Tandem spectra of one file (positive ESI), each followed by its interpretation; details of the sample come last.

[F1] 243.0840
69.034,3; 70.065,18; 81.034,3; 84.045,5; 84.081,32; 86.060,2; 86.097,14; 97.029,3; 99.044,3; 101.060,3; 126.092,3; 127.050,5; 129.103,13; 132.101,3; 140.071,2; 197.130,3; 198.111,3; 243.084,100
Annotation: By mass alone: 140.071 C7H10NO2+, 127.050 C5H7N2O2+, 101.060 C5H9O2+, 99.044 C5H7O2+, 86.060 C4H8NO+, 84.081 C5H10N+, 84.045 C4H6NO+, 81.034 C5H5O+, 70.065 C4H8N+, 69.034 C4H5O+. Often a marker: 84.081 (lysine or pipecolate immonium), 70.065 (proline immonium); isomers are possible. Retention 0.4 min.

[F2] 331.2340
70.066,12 <C4H8N+>; 72.081,14 <C4H10N+>; 81.034,4 <C5H5O+>; 84.045,6 <C4H6NO+>; 84.081,50 <C5H10N+>; 86.097,37 <C5H12N+>; 129.102,100 <C6H13N2O+>; 130.087,6 <C6H12NO2+>; 136.062,36; 147.077,4; 147.114,4; 157.123,3; 157.133,21 <C8H17N2O+>; 185.129,3; 200.140,8 <C9H18N3O2+>; 218.150,6 <C9H20N3O3+>; 328.946,3; 331.237,13 <C15H31N4O4+ (precursor)>
Annotation: Tentatively alanylisoleucyllysine, CCC(C)C(NC(=O)C(C)N)C(=O)NC(CCCCN)C(=O)O or a related isomer (C15H30N4O4, [M+H]+). Class: Polypeptides. (p = 0.52). Retention 0.4 min.

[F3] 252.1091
55.055,24 <C4H7+>; 84.081,19 <C5H10N+>; 86.096,13; 101.060,26 <C5H9O2+>; 110.071,22 <C5H8N3+>; 120.081,48 <C8H10N+>; 123.092,25 <C7H11N2+>; 129.102,11; 136.062,66 <C5H6N5+>; 136.076,82 <C8H10NO+>; 137.046,32 <C5H5N4O+>; 153.102,35 <C8H13N2O+>; 161.071,25 <C9H9N2O+>; 165.055,53; 182.081,100; 195.113,11; 207.077,20; 209.129,28
Annotation: Tentative composition C10H14N5O3+. (p = 0.66). Retention 0.5 min.
Structure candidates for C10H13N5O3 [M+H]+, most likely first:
  cordycepin, Nc1ncnc2c1ncn2C1OC(CO)CC1O, p=0.14
  Nc1ncnc2c1cnn2C1OC(CO)CC1O, p=0.04
  Nc1ncnc2c1ncn2C1OCC(CO)C1O, p=0.04
  5-(6-aminopurin-7-yl)-2-(hydroxymethyl)oxolan-3-ol, Nc1ncnc2ncn(C3CC(O)C(CO)O3)c12, p=0.04
  5'-deoxyadenosine, CC1OC(n2cnc3c(N)ncnc32)C(O)C1O, p=0.04
  other, p=0.70

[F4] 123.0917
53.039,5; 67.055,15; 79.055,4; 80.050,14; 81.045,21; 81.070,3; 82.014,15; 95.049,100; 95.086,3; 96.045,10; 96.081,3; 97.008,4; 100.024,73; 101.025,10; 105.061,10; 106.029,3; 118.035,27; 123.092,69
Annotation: Tentative composition C7H11N2+. This scan alone may not settle the call. Retention 0.5 min.

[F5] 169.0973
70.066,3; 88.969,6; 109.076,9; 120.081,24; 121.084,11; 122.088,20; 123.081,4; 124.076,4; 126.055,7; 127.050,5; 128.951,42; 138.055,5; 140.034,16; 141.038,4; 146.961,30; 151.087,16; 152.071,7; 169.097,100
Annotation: Tentative composition C8H13N2O2+. Retention 0.5 min.

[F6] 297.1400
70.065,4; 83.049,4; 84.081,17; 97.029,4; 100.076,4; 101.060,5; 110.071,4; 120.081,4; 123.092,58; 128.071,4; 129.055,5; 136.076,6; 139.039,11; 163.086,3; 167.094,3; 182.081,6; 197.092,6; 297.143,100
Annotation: By mass alone: 136.076 C8H10NO+, 128.071 C6H10NO2+, 123.092 C7H11N2+, 120.081 C8H10N+, 100.076 C5H10NO+, 97.029 C5H5O2+, 84.081 C5H10N+, 83.049 C5H7O+, 70.065 C4H8N+. Often a marker: 84.081 (lysine or pipecolate immonium); isomers are possible. Retention 0.5 min.

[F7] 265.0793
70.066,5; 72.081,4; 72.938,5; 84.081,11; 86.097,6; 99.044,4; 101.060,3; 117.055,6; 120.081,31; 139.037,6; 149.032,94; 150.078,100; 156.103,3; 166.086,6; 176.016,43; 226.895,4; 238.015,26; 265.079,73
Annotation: Likely Thymidine, Cc1cn(C2CC(O)C(CO)O2)c(=O)[nH]c1=O (C10H14N2O5, [M+Na]+). Retention 0.5 min.

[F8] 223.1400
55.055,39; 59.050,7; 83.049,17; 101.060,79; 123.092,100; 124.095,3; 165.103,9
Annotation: By mass alone: 101.060 C5H9O2+, 83.049 C5H7O+. Candidate ion formulas, none certain: C7H19N4O4+, score 0.10. Retention 0.5 min.

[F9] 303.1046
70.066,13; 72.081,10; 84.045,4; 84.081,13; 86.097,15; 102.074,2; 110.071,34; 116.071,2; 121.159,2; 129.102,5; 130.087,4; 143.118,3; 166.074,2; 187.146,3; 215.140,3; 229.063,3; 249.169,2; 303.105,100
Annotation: By mass alone: 129.102 C6H13N2O+, 110.071 C5H8N3+, 86.097 C5H12N+, 84.081 C5H10N+, 84.045 C4H6NO+, 72.081 C4H10N+, 70.066 C4H8N+. Often a marker: 110.071 (histidine immonium), 86.097 (leucine or isoleucine immonium), 84.081 (lysine or pipecolate immonium); isomers are possible. Candidate ion formulas, none certain: C9H15N6O6+, score 0.19. Retention 0.5 min.

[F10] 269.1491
55.055,10 <C4H7+>; 60.045,2 <C2H6NO+>; 69.045,19 <C3H5N2+>; 83.049,4 <C5H7O+>; 101.060,14 <C5H9O2+>; 110.071,11; 123.091,5 <C7H11N2+>; 136.062,2; 136.076,4 <C8H10NO+>; 152.071,5 <C8H10NO2+>; 155.043,7; 156.077,5; 165.054,4 <C9H9O3+>; 168.066,5 <C8H10NO3+>; 169.097,28 <C8H13N2O2+>; 182.081,5 <C9H12NO3+>; 223.108,3 <C11H15N2O3+>; 269.150,100 <C13H21N2O4+ (precursor)>
Annotation: Tentative composition C13H21N2O4+. Another ion of the same compound would help confirm this. (p = 0.81). Retention 0.5 min.

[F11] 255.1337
69.034,6 <C4H5O+>; 70.065,5 <C4H8N+>; 81.033,5 <C5H5O+>; 83.049,5 <C5H7O+>; 85.028,2 <C4H5O2+>; 97.028,4 <C5H5O2+>; 110.071,4; 111.044,5 <C6H7O2+>; 120.081,2 <C8H10N+>; 123.092,45 <C7H11N2+>; 129.054,5 <C6H9O3+>; 138.054,2 <C7H8NO2+>; 140.081,5; 156.065,4 <C7H10NO3+>; 195.112,6; 196.096,12; 209.129,22 <C11H17N2O2+>; 255.133,100 <C12H19N2O4+ (precursor)>
Annotation: Tentatively CC(C)C(NC(=O)CNCc1ccco1)C(=O)O or a related isomer (C12H18N2O4, [M+H]+). (p = 0.52). Retention 0.5 min.
Structure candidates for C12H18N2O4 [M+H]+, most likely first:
  CC(C)C(NC(=O)CNCc1ccco1)C(=O)O, p=0.23
  CC(=O)NCCCC(NCc1ccco1)C(=O)O (in silico), p=0.04
  other, p=0.73

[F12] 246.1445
69.070,27 <C5H9+>; 72.081,38 <C4H10N+>; 83.049,25 <C5H7O+>; 84.081,57 <C5H10N+>; 86.096,62 <C5H12N+>; 87.055,56 <C3H7N2O+>; 100.076,39 <C5H10NO+>; 118.086,20 <C5H12NO2+>; 129.102,39 <C6H13N2O+>; 130.086,19 <C6H12NO2+>; 132.102,32 <C6H14NO2+>; 141.102,86 <C7H13N2O+>; 147.113,30 <C6H15N2O2+>; 166.086,99 <C9H12NO2+>; 187.108,61 <C8H15N2O3+>; 200.140,23 <C9H18N3O2+>; 212.092,100; 229.118,38 <C10H17N2O4+>
Annotation: Likely formula C10H19N3O4 ([M+H]+, ion C10H20N3O4+). (p = 0.98). Retention 0.5 min.
Structure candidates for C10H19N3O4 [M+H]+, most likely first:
  Asparaginyl-Isoleucine, CCC(C)C(NC(=O)C(N)CC(N)=O)C(=O)O, p=0.11
  Asn-Leu, CC(C)CC(NC(=O)C(N)CC(N)=O)C(=O)O, p=0.05
  other, p=0.84

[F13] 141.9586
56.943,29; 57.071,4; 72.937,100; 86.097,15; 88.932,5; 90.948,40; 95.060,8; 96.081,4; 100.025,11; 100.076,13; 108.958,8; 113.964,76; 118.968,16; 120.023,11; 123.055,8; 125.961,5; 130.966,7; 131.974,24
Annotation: Reads as inorganic or metal-containing ion. (p = 0.80). Retention 0.5 min.

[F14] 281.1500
55.055,37 <C4H7+>; 59.049,5 <C3H7O+>; 60.045,3 <C2H6NO+>; 70.065,5 <C4H8N+>; 72.081,60 <C4H10N+>; 83.049,13 <C5H7O+>; 84.081,9 <C5H10N+>; 86.096,5 <C5H12N+>; 101.060,59 <C5H9O2+>; 120.081,19 <C8H10N+>; 123.079,3; 129.102,5 <C6H13N2O+>; 135.092,24 <C8H11N2+>; 136.076,3 <C8H10NO+>; 163.087,37 <C9H11N2O+>; 181.097,36 <C9H13N2O2+>; 182.081,5 <C9H12NO3+>; 281.149,100 <C14H21N2O4+ (precursor)>
Annotation: Tentative composition C14H21N2O4+. Another ion of the same compound would help confirm this. (p = 0.78). Retention 0.5 min.

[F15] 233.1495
56.050,8 <C3H6N+>; 58.066,3; 72.081,3; 74.060,100 <C3H8NO+>; 84.045,3; 84.960,2; 86.097,24 <C5H12N+>; 101.071,8 <C4H9N2O+>; 132.102,32 <C6H14NO2+>; 142.122,3; 156.102,3; 169.134,3; 187.144,27 <C9H19N2O2+>; 204.933,2; 215.139,5 <C10H19N2O3+>; 216.124,3; 233.150,11 <C10H21N2O4+ (precursor)>
Annotation: Likely formula C10H20N2O4 ([M+H]+, ion C10H21N2O4+). Class: Carboxylic acids and derivatives. (p = 0.99). Retention 0.5 min.
Structure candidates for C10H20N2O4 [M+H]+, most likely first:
  Threonylleucine, CC(C)CC(NC(=O)C(N)C(C)O)C(=O)O, p=0.30
  Thr-Ile, CCC(C)C(NC(=O)C(N)C(C)O)C(=O)O, p=0.10
  other, p=0.60

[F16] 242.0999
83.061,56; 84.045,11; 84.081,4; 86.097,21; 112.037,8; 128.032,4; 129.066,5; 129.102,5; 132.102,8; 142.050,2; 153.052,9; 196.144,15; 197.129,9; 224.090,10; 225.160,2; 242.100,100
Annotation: The ion is C9H17NNaO5+. Retention 0.5 min.

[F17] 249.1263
55.055,6 <C4H7+>; 72.081,100 <C4H10N+>; 84.081,2; 84.960,12; 104.053,6 <C4H10NS+>; 150.058,23 <C5H12NO2S+>; 174.900,8; 192.911,11; 210.922,3; 220.906,3; 222.045,14; 228.059,2; 240.055,8; 249.127,7 <C10H21N2O3S+ (precursor)>
Annotation: Tentatively CSCCC(NC(=O)C(N)C(C)C)C(=O)O or a related isomer (C10H20N2O3S, [M+H]+). (p = 0.67). Retention 0.5 min.
Structure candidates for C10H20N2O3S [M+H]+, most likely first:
  CSCCC(NC(=O)C(N)C(C)C)C(=O)O, p=0.49
  other, p=0.51

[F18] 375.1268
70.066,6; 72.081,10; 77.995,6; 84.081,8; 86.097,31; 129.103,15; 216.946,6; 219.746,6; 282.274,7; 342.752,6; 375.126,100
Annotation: By mass alone: 129.103 C6H13N2O+, 86.097 C5H12N+, 84.081 C5H10N+, 72.081 C4H10N+, 70.066 C4H8N+. Often a marker: 86.097 (leucine or isoleucine immonium), 84.081 (lysine or pipecolate immonium), 70.066 (proline immonium); isomers are possible. Retention 0.6 min.

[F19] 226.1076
55.055,24 <C4H7+>; 68.960,3; 70.066,9 <C4H8N+>; 83.050,8 <C5H7O+>; 84.045,6 <C4H6NO+>; 84.081,5 <C5H10N+>; 86.097,14 <C5H12N+>; 101.060,31 <C5H9O2+>; 102.063,5; 116.071,6 <C5H10NO2+>; 123.092,8; 124.096,5; 125.060,4 <C7H9O2+>; 125.100,4; 126.055,72 <C6H8NO2+>; 129.126,4; 144.017,5; 226.107,100 <C11H16NO4+ (precursor)>
Annotation: Likely formula C11H15NO4 ([M+H]+, ion C11H16NO4+). (p = 0.89). Retention 0.6 min.
Structure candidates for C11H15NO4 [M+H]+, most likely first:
  5-(3-hydroxy-2-methyl-4-oxo-1-pyridinyl)pentanoic acid, Cc1c(O)c(=O)ccn1CCCCC(=O)O, p=0.09
  Cc1cc(O)cc(=O)n1CCCCC(=O)O (in silico), p=0.05
  other, p=0.86

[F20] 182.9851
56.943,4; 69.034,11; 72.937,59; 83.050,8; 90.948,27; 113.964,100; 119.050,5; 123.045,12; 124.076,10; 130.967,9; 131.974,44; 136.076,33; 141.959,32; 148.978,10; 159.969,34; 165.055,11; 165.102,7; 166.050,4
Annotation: Likely iron adduct ion: FeC5H7N2O2+. (p = 0.94). Retention 0.6 min.

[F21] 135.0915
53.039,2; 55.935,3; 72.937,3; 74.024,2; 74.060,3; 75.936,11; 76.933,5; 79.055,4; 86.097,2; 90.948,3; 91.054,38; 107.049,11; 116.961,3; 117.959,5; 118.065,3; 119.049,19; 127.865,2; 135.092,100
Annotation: The ion is C8H11N2+. Retention 0.6 min.

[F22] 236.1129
57.035,2; 61.016,3; 66.956,3; 72.081,3; 74.060,4 <C3H8NO+>; 84.081,3; 120.081,100 <C8H10N+>; 178.062,6; 190.062,17; 218.056,59
Annotation: Tentative composition C9H18NO6+. This scan alone may not settle the call. (p = 0.73). Retention 0.6 min.
Structure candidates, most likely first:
  Methyl 2-acetamido-2-deoxy-glucopyranoside, COC1OC(CO)C(O)C(O)C1NC(C)=O as [M+H]+, p=0.10
  5-(3-carboxypropanoyloxy)pentanoic acid, O=C(O)CCCCOC(=O)CCC(=O)O as [M+NH4]+, p=0.04
  other, p=0.86

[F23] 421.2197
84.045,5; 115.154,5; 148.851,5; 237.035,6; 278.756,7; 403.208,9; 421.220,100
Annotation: Tentative composition C21H34NaO7+. This scan alone may not settle the call. Retention 0.6 min.

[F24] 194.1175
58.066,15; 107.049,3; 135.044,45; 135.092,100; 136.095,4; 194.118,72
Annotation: Tentative composition C11H16NO2+. Retention 0.6 min.

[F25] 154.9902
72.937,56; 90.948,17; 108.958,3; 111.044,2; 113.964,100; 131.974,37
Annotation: Reads as inorganic or metal-containing ion. (p = 0.80). Retention 0.6 min.

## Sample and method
Species: Rattus norvegicus
Instrument: Q Exactive
Preparation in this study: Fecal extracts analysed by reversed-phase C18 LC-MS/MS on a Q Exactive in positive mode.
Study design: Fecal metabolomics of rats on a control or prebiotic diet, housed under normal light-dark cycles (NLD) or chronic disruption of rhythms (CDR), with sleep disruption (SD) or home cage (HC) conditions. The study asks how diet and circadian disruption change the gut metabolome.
This injection: treatment: prebiotic diet; setting: normal light-dark cycle; material: feces
Data set: ONR Primary - Rat - fecal
Repository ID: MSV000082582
